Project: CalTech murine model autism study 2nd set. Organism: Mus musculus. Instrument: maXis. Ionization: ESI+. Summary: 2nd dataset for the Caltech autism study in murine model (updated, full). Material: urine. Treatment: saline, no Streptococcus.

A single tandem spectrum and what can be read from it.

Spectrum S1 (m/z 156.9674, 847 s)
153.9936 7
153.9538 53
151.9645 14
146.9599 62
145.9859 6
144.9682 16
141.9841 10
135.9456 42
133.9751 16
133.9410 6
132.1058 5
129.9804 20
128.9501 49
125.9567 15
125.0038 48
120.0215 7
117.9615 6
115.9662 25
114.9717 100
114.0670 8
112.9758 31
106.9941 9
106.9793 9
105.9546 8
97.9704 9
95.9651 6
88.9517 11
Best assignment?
Likely inorganic or metal-containing ion. This scan alone may not settle the call.
